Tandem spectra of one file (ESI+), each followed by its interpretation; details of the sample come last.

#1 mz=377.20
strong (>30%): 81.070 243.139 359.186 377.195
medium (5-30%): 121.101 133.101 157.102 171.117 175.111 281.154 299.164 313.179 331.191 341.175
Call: Reads as calcium adduct ion (CaC17H36NO3Cl+). Elutes at 8.1 min.

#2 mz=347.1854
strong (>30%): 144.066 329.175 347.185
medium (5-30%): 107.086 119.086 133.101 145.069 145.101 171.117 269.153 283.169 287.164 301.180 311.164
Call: Fragments with one fitting formula: 171.117 C13H15+, 144.066 C6H10NO3+, 119.086 C9H11+, 107.086 C8H11+. Elutes at 8.1 min.

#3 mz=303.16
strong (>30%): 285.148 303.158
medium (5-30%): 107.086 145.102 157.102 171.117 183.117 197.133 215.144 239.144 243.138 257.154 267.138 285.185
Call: Fragments with one fitting formula: 171.117 C13H15+, 107.086 C8H11+. Elutes at 8.2 min.

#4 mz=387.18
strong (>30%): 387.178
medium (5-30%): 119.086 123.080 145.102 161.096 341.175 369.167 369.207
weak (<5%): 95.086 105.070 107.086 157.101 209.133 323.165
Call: Fragments with one fitting formula: 123.080 C8H11O+, 119.086 C9H11+, 107.086 C8H11+, 105.070 C8H9+, 95.086 C7H11+. Elutes at 8.2 min.

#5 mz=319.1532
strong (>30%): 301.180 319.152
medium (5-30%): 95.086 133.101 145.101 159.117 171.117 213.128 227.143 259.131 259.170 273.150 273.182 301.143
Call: Fragments with one fitting formula: 171.117 C13H15+, 159.117 C12H15+, 95.086 C7H11+. Elutes at 8.2 min.

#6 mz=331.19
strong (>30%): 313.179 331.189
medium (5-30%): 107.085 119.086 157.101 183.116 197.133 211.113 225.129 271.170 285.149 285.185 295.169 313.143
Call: Fragments with one fitting formula: 119.086 C9H11+, 107.085 C8H11+. Elutes at 8.2 min.

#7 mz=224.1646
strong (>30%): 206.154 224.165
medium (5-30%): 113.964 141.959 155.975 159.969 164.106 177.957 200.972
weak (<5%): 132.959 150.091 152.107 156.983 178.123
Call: Fragments with one fitting formula: 152.107 C9H14NO+. Elutes at 8.2 min.

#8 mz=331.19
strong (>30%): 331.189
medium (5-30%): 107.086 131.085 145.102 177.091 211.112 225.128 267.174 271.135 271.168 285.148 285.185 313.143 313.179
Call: Fragments with one fitting formula: 131.085 C10H11+, 107.086 C8H11+. Elutes at 8.3 min.

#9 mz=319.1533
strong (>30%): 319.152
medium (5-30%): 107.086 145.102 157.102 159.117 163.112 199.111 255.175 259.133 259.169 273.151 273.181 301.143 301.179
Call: Fragments with one fitting formula: 163.112 C11H15O+, 159.117 C12H15+, 107.086 C8H11+. Elutes at 8.3 min.

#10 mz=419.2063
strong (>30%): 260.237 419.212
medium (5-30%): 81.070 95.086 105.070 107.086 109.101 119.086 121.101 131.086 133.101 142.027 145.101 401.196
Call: Fragments with one fitting formula: 131.086 C10H11+, 121.101 C9H13+, 119.086 C9H11+, 109.101 C8H13+, 107.086 C8H11+, 105.070 C8H9+, 95.086 C7H11+, 81.070 C6H9+. Elutes at 8.4 min.

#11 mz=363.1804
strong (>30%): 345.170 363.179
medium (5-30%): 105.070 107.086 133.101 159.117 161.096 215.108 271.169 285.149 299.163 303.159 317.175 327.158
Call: Fragments with one fitting formula: 159.117 C12H15+, 107.086 C8H11+, 105.070 C8H9+. Elutes at 8.4 min.

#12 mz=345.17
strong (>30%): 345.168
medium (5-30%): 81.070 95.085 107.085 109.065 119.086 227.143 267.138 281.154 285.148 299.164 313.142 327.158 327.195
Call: Fragments with one fitting formula: 119.086 C9H11+, 109.065 C7H9O+, 107.085 C8H11+, 95.085 C7H11+, 81.070 C6H9+. Elutes at 8.4 min.

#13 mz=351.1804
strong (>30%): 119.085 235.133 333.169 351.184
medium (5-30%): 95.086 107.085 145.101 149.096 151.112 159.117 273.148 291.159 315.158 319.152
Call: Fragments with one fitting formula: 159.117 C12H15+, 151.112 C10H15O+, 149.096 C10H13O+, 119.085 C9H11+, 107.085 C8H11+, 95.086 C7H11+. Elutes at 8.5 min.

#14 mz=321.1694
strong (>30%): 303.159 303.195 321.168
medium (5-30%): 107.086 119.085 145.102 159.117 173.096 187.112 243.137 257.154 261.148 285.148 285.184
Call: Fragments with one fitting formula: 159.117 C12H15+, 119.085 C9H11+, 107.086 C8H11+. Elutes at 8.5 min.

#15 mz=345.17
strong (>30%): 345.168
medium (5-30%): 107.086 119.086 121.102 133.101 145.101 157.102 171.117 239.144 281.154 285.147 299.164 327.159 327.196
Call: Fragments with one fitting formula: 171.117 C13H15+, 121.102 C9H13+, 119.086 C9H11+, 107.086 C8H11+. Elutes at 8.6 min.

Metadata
Source given for the study: environmental samples
Mass spectrometer: Q Exactive
Sample: extract: PPL solid-phase extraction, methanol elution; latitude and longitude as deposited: 34.85 N, 121.43 W; method: C18 reverse phase, positive ESI, Q Exactive; material: seawater dissolved organic matter
Title: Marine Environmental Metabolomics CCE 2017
